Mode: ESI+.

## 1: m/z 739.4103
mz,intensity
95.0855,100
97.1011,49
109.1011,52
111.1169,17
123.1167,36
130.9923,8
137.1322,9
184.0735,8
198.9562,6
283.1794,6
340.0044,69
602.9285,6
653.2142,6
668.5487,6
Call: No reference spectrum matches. Formula: undetermined. By mass alone: 137.1322 C10H17+, 123.1167 C9H15+, 111.1169 C8H15+, 109.1011 C8H13+, 97.1011 C7H13+, 95.0855 C7H11+. Retention 3786 s.

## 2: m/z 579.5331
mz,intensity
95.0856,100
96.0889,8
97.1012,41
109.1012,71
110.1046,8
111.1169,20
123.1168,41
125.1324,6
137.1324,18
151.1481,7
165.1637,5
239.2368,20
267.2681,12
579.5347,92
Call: Tentative composition C37H71O4+. Retention 3788 s.
Peaks:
579.5347 C37H71O4+ (precursor)
267.2681 C18H35O+
239.2368 C16H31O+
165.1637 C12H21+
151.1481 C11H19+
137.1324 C10H17+
125.1324 C9H17+
123.1168 C9H15+
111.1169 C8H15+
109.1012 C8H13+
97.1012 C7H13+
95.0856 C7H11+

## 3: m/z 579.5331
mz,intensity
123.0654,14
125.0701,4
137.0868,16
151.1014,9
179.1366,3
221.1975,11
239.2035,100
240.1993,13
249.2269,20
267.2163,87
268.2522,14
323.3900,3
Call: Composition C37H71O4+; not identified further. This scan alone may not settle the call. Retention 3788 s.

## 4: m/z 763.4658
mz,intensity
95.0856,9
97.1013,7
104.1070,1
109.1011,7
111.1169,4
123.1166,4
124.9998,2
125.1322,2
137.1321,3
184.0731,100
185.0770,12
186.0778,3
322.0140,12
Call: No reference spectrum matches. Formula: undetermined. By mass alone: 109.1011 C8H13+, 97.1013 C7H13+, 95.0856 C7H11+. Retention 3790 s.

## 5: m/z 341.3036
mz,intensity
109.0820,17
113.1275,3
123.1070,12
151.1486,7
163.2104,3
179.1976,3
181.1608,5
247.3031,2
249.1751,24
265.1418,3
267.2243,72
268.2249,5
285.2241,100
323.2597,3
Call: Composition C21H41O3+; not identified further. This scan alone may not settle the call. Some main peaks are unassigned, so the spectrum may be mixed. Retention 3792 s.

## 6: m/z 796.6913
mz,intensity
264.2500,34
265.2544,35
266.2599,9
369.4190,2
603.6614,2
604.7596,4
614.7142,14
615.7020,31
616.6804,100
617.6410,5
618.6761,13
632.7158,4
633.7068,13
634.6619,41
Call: Composition C48H92NO7+; not identified further. The selected precursor is its M+2 isotope peak. Retention 3794 s.

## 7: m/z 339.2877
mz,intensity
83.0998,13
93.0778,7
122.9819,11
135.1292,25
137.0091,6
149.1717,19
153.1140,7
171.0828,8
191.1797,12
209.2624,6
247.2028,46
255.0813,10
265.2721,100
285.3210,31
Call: Composition C21H39O3+; not identified further. This scan alone may not settle the call. Retention 3804 s.

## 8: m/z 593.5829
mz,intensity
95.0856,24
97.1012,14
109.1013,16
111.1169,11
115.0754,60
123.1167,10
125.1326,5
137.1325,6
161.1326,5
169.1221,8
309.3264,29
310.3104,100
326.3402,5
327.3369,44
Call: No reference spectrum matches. Formula: undetermined. By mass alone: 169.1221 C10H17O2+, 137.1325 C10H17+, 123.1167 C9H15+, 115.0754 C6H11O2+, 111.1169 C8H15+, 109.1013 C8H13+, 97.1012 C7H13+, 95.0856 C7H11+. Retention 3811 s.

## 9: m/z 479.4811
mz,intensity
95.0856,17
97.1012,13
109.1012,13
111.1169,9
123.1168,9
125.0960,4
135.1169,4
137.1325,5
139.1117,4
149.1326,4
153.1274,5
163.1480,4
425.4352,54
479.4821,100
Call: Tentative composition C32H63O2+. Estimated probability 0.58. Retention 3815 s.
Peaks:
479.4821 C32H63O2+ (precursor)
425.4352 C28H57O2+ (loss of C4H6)
163.1480 C12H19+
153.1274 C10H17O+
149.1326 C11H17+
139.1117 C9H15O+
137.1325 C10H17+
135.1169 C10H15+
125.0960 C8H13O+
123.1168 C9H15+
111.1169 C8H15+
109.1012 C8H13+
97.1012 C7H13+
95.0856 C7H11+

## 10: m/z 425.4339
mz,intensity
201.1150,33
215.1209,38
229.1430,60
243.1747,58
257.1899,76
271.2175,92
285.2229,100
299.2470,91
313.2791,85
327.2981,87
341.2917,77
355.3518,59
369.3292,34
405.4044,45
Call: Tentative composition C28H57O2+. Some main peaks are unassigned, so the spectrum may be mixed. Retention 3818 s.

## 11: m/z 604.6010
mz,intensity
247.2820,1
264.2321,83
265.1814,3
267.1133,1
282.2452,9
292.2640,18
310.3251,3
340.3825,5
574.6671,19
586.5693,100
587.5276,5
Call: Probably Cer 40:1;O2, C40H79NO3, as [M+H-H2O]+. This scan alone may not settle the call. Estimated probability 0.70. Retention 3819 s.
Peaks:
586.5693 C40H74O2+•
292.2640 C19H34NO+
264.2321 C17H30NO+

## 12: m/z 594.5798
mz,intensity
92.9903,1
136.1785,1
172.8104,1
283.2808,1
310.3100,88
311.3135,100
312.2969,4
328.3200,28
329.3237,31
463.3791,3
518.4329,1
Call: C38H76NO3+; most likely C38H75NO3 as [M+H]+. No structure assigned. Some main peaks are unassigned, so the spectrum may be mixed. Retention 3821 s.

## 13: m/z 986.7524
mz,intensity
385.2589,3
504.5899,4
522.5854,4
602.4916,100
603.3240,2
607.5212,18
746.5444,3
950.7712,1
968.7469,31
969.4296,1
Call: Tentative composition C59H105NO8P+. Estimated probability 0.59. Retention 3823 s.
Peaks:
968.7469 C59H103NO7P+ (loss of H2O)
607.5212 C38H72O3P+

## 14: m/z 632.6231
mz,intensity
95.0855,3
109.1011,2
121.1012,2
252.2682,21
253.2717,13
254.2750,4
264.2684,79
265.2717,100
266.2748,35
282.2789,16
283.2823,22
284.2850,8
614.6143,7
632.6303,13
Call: Tentative composition C42H80NO2+. The selected precursor is its M+2 isotope peak. Retention 3824 s.

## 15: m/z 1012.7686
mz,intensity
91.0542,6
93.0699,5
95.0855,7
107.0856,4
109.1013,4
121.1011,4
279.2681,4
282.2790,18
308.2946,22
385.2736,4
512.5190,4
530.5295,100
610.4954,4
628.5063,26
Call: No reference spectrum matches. Formula: undetermined. By mass alone: 95.0855 C7H11+, 93.0699 C7H9+, 91.0542 C7H7+. Retention 3834 s.

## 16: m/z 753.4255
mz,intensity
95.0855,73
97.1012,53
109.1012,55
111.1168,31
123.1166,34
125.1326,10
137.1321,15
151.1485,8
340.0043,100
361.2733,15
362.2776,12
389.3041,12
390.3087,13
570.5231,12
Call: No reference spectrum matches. Formula: undetermined. By mass alone: 151.1485 C11H19+, 137.1321 C10H17+, 125.1326 C9H17+, 123.1166 C9H15+, 111.1168 C8H15+, 109.1012 C8H13+, 97.1012 C7H13+, 95.0855 C7H11+. Retention 3836 s.

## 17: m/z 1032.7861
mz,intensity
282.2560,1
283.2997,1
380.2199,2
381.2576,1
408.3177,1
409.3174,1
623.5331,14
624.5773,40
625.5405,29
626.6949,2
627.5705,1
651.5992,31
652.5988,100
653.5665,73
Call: Tentative composition C61H109NO9P+. The selected precursor is its M+2 isotope peak. Estimated probability 0.62. Retention 3851 s.

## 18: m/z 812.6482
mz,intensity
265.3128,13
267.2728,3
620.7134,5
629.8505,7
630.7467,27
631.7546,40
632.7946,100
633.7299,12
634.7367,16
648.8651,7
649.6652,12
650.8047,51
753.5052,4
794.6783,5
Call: Composition C47H91NO7P+; not identified further. This scan alone may not settle the call. Some main peaks are unassigned, so the spectrum may be mixed. Retention 3856 s.

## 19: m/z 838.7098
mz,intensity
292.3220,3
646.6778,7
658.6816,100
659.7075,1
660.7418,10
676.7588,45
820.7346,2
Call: Composition C50H96NO8+; not identified further. This scan alone may not settle the call. Retention 3866 s.

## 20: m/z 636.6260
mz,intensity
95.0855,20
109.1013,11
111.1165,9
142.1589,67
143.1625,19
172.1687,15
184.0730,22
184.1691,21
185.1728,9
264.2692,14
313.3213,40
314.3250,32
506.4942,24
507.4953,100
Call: Tentative composition C41H82NO3+. Some main peaks are unassigned, so the spectrum may be mixed. Retention 3880 s.

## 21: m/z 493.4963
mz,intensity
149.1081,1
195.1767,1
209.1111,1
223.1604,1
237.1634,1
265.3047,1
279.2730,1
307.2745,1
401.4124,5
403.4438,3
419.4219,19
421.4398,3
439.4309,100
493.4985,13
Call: Tentative composition C33H65O2+. Another ion of the same compound would help confirm this. Some main peaks are unassigned, so the spectrum may be mixed. Retention 3885 s.

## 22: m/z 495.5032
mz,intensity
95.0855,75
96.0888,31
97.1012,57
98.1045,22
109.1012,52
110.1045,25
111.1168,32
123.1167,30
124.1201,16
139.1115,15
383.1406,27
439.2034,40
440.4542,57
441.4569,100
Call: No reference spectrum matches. Formula: undetermined. By mass alone: 139.1115 C9H15O+, 123.1167 C9H15+, 111.1168 C8H15+, 109.1012 C8H13+, 97.1012 C7H13+, 95.0855 C7H11+. Retention 3893 s.

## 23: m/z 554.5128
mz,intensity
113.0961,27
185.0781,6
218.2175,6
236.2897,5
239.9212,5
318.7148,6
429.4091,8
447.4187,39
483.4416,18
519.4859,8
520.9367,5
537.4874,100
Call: Tentative composition C34H68NO4+. This scan alone may not settle the call. Estimated probability 0.89. Retention 3895 s.
Peaks:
537.4874 C34H65O4+ (loss of NH3)
483.4416 C30H59O4+ (loss of C4H9N)
113.0961 C7H13O+
Chance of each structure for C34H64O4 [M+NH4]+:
2-[(Z)-heptadec-10-enoyl]oxyheptadecanoic acid, CCCCCCC=CCCCCCCCCC(=O)OC(CCCCCCCCCCCCCCC)C(=O)O (0.06)
2-[(Z)-tetradec-9-enoyl]oxyicosanoic acid, CCCCC=CCCCCCCCC(=O)OC(CCCCCCCCCCCCCCCCCC)C(=O)O (0.04)
2-[(Z)-dodec-5-enoyl]oxydocosanoic acid, CCCCCCC=CCCCC(=O)OC(CCCCCCCCCCCCCCCCCCCC)C(=O)O (0.03)
FAHFA 34:1, CCCCCCC=CCCCCCCCC(=O)OC(CCCCCCCCC)CCCCCCCC(=O)O (0.03)
2-[(Z)-icos-11-enoyl]oxytetradecanoic acid, CCCCCCCCC=CCCCCCCCCCC(=O)OC(CCCCCCCCCCCC)C(=O)O (0.03)
none of these (0.81)

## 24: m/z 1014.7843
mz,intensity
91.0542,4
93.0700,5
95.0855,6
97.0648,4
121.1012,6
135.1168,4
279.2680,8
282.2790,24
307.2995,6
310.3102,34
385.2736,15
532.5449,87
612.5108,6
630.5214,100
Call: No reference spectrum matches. Formula: undetermined. By mass alone: 121.1012 C9H13+, 95.0855 C7H11+, 93.0700 C7H9+. Retention 3905 s.

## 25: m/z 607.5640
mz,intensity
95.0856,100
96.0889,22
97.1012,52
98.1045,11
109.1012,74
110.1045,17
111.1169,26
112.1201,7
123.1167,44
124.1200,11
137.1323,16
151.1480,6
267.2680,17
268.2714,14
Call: Composition C39H75O4+; not identified further. Class: Glycerolipids. Estimated probability 1.00. Retention 3905 s.
Peaks:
267.2680 C18H35O+
151.1480 C11H19+
137.1323 C10H17+
123.1167 C9H15+
111.1169 C8H15+
109.1012 C8H13+
97.1012 C7H13+
95.0856 C7H11+

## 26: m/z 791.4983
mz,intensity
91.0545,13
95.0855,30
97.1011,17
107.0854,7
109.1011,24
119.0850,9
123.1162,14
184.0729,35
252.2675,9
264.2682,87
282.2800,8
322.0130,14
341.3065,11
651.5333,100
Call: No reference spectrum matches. Formula: undetermined. By mass alone: 123.1162 C9H15+, 119.0850 C9H11+, 109.1011 C8H13+, 107.0854 C8H11+, 97.1011 C7H13+, 95.0855 C7H11+, 91.0545 C7H7+. Retention 3908 s.

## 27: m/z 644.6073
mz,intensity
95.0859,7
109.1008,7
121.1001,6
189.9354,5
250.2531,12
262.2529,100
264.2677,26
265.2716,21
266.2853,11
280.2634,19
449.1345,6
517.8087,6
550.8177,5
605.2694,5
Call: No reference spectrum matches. Ranked ion formulas (unconfirmed): C41H78N3O2+ (54% of fragment height). By mass alone: 109.1008 C8H13+, 95.0859 C7H11+. Retention 3913 s.

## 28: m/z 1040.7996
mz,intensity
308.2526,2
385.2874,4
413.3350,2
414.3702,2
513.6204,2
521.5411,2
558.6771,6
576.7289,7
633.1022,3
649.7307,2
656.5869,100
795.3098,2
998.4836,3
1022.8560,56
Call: Tentative composition C63H111NO8P+. Another ion of the same compound would help confirm this. Estimated probability 0.58. Retention 3920 s.

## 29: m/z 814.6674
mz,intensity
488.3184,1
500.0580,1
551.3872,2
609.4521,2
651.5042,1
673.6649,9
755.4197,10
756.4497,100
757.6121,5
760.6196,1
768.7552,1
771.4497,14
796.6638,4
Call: Tentative composition C54H88NO4+. This scan alone may not settle the call. Some main peaks are unassigned, so the spectrum may be mixed. Retention 3928 s.

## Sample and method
Sample origin: Mus musculus
Acquired on: LTQ Orbitrap Velos
This injection: material: brain cortex; method: LC-MS/MS lipidomics, positive mode, C18 150 mm; time: 6 days; extract: MPLEx chloroform/methanol, lipid phase; treatment: West Nile virus E218A mutant; strain: C57BL/6J
Dataset: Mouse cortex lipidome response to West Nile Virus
Tags: omics, lipidomics, WNV
